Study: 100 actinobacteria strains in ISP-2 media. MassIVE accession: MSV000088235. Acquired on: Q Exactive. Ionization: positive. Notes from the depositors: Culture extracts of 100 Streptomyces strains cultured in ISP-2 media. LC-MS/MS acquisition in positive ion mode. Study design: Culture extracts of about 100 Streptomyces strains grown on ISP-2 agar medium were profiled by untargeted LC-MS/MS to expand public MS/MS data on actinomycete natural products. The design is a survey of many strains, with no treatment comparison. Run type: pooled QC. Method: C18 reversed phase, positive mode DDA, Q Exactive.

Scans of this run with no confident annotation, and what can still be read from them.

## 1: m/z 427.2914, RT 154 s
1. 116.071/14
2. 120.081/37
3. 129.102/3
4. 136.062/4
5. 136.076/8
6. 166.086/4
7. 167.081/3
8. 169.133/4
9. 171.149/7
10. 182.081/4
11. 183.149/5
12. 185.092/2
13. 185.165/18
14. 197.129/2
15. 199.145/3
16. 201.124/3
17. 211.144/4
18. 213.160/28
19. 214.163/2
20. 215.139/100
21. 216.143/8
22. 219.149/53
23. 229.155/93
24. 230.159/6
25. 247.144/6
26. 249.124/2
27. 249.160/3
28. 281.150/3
Ion C21H39N4O5+, likely [M+H]+ of C21H38N4O5; structure open.
Assigned peaks: 229.155 C11H21N2O3+ | 219.149 C13H19N2O+ | 215.139 C10H19N2O3+ | 213.160 C11H21N2O2+ | 211.144 C11H19N2O2+ | 185.165 C10H21N2O+ | 183.149 C10H19N2O+ | 171.149 C9H19N2O+ | 169.133 C9H17N2O+ | 166.086 C9H12NO2+ | 136.076 C8H10NO+ | 120.081 C8H10N+ | 116.071 C5H10NO2+
Structure candidates for C21H38N4O5 [M+H]+, most likely first: CCC(C)C(NC(=O)C(N)C(C)C)C(=O)N1CCCC1C(=O)NC(C(=O)O)C(C)C (in silico), p=6% | CC(C)CC(NC(=O)C(N)C(C)C)C(=O)N1CCCC1C(=O)NC(C(=O)O)C(C)C, p=6% | something else, p=88%

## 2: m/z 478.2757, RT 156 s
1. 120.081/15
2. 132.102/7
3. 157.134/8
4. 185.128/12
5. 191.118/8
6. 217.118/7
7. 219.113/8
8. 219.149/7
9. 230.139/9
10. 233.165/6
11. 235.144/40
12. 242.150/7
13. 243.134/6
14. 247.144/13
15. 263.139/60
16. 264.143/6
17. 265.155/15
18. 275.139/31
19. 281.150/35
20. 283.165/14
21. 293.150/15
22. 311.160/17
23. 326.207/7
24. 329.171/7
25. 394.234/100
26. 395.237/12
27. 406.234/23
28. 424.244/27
Neutral losses: 3 H2O to 424.244. Small ions: 157.134 C8H17N2O+, 132.102 C6H14NO2+, 120.081 C8H10N+. Often a marker: 120.081 (phenylalanine immonium); isomers are possible.

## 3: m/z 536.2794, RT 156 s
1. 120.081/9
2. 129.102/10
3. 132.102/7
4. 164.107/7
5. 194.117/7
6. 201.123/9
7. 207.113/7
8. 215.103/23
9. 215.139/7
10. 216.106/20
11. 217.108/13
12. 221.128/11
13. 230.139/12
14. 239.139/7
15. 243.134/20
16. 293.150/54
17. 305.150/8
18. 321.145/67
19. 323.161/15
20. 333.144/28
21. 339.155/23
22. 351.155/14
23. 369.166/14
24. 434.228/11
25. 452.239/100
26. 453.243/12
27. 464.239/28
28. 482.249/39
Small ions: 164.107 C10H14NO+, 132.102 C6H14NO2+, 129.102 C6H13N2O+, 120.081 C8H10N+.

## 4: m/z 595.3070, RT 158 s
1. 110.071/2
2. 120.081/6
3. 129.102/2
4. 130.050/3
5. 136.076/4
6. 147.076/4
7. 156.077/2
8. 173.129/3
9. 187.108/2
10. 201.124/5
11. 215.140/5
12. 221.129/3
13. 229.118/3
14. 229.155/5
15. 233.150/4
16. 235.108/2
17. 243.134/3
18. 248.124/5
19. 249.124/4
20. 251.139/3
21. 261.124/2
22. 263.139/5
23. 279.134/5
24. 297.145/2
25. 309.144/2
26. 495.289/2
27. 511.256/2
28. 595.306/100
Best ion formula, uncertain: C27H43N6O9+. This ion alone may not settle the call.
Assigned peaks: 595.306 C27H43N6O9+ (precursor) | 309.144 C15H21N2O5+ | 279.134 C14H19N2O4+ | 263.139 C14H19N2O3+ | 261.124 C14H17N2O3+ | 251.139 C13H19N2O3+ | 249.124 C13H17N2O3+ | 248.124 C9H18N3O5+ | 243.134 C11H19N2O4+ | 235.108 C12H15N2O3+ | 233.150 C10H21N2O4+ | 229.155 C11H21N2O3+ | 229.118 C10H17N2O4+ | 221.129 C12H17N2O2+ | 215.140 C10H19N2O3+ | 201.124 C9H17N2O3+ | 187.108 C8H15N2O3+ | 173.129 C8H17N2O2+ | 156.077 C6H10N3O2+ | 147.076 C5H11N2O3+ | 136.076 C8H10NO+ | 130.050 C5H8NO3+ | 129.102 C6H13N2O+ | 120.081 C8H10N+ | 110.071 C5H8N3+

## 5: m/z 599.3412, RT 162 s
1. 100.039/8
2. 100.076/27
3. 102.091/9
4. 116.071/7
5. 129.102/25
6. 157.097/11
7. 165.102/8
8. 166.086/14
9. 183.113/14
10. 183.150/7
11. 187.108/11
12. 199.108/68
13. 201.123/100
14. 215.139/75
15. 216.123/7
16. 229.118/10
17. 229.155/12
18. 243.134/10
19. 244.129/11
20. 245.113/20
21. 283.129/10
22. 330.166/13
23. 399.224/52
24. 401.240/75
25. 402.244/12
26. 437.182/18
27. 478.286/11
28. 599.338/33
Ion C27H47N6O9+, likely [M+H]+ of C27H46N6O9; structure open.
Assigned peaks: 599.338 C27H47N6O9+ (precursor) | 478.286 C20H40N5O8+ | 437.182 C22H29O9+ | 401.240 C18H33N4O6+ | 399.224 C18H31N4O6+ | 330.166 C14H24N3O6+ | 283.129 C13H19N2O5+ | 245.113 C10H17N2O5+ | 244.129 C10H18N3O4+ | 243.134 C11H19N2O4+ | 229.155 C11H21N2O3+ | 229.118 C10H17N2O4+ | 216.123 C10H18NO4+ | 215.139 C10H19N2O3+ | 201.123 C9H17N2O3+ | 199.108 C9H15N2O3+ | 187.108 C8H15N2O3+ | 183.150 C10H19N2O+ | 183.113 C9H15N2O2+ | 166.086 C9H12NO2+ | 165.102 C9H13N2O+ | 157.097 C7H13N2O2+ | 129.102 C6H13N2O+ | 116.071 C5H10NO2+ | 102.091 C5H12NO+ | 100.076 C5H10NO+ | 100.039 C4H6NO2+
Structure candidates, most likely first: O=C1CCC(=O)N(O)CC=CCCNC(=O)CCC(=O)N(O)CCCCCNC(=O)CCC(=O)N(O)CCCCCN1 as [M+H]+, p=29% | O=C1CCC(=O)N(O)CCCCCN(O)C(=O)CCC(=O)NCCCCCN(O)C(=O)CCC(=O)N(O)CCCCCN1 as [M+H-H2O]+, p=7% | something else, p=64%

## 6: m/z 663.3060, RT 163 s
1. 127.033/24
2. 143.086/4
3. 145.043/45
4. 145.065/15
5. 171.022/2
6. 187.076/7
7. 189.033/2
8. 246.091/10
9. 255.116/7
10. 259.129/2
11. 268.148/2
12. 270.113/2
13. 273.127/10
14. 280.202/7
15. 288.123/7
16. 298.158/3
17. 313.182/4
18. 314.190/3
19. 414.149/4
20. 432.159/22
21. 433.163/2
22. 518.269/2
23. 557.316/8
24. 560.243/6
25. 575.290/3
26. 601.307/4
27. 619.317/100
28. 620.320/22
Neutral losses: CO2 to 619.317. Formula candidates: C32H47N4O9S+, score 0.11.

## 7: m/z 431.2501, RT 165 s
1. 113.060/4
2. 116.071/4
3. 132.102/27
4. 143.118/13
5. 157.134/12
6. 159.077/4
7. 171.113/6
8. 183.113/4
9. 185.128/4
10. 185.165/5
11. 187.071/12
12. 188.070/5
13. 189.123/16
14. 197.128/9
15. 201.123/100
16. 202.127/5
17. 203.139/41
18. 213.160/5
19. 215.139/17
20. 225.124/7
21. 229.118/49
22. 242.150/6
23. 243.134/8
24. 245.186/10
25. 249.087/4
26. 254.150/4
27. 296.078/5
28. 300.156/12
Ion C19H35N4O7+, likely [M+H]+ of C19H34N4O7; structure open. This scan alone may not settle the call.
Assigned peaks: 300.156 C13H22N3O5+ | 245.186 C12H25N2O3+ | 243.134 C11H19N2O4+ | 242.150 C11H20N3O3+ | 229.118 C10H17N2O4+ | 225.124 C11H17N2O3+ | 215.139 C10H19N2O3+ | 213.160 C11H21N2O2+ | 203.139 C9H19N2O3+ | 201.123 C9H17N2O3+ | 197.128 C10H17N2O2+ | 189.123 C8H17N2O3+ | 188.070 C11H10NO2+ | 187.071 C7H11N2O4+ | 185.165 C10H21N2O+ | 185.128 C9H17N2O2+ | 183.113 C9H15N2O2+ | 171.113 C8H15N2O2+ | 159.077 C6H11N2O3+ | 157.134 C8H17N2O+ | 143.118 C7H15N2O+ | 132.102 C6H14NO2+ | 113.060 C6H9O2+

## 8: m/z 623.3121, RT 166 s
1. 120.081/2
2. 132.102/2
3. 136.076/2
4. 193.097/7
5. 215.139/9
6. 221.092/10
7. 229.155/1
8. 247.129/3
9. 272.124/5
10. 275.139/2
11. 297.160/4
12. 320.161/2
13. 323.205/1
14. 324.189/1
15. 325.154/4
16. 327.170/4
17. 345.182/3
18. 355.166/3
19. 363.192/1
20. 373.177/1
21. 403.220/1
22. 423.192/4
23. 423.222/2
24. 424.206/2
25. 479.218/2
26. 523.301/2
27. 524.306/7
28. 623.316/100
Small ions: 136.076 C8H10NO+, 132.102 C6H14NO2+, 120.081 C8H10N+. Often a marker: 136.076 (tyrosine immonium); isomers are possible.
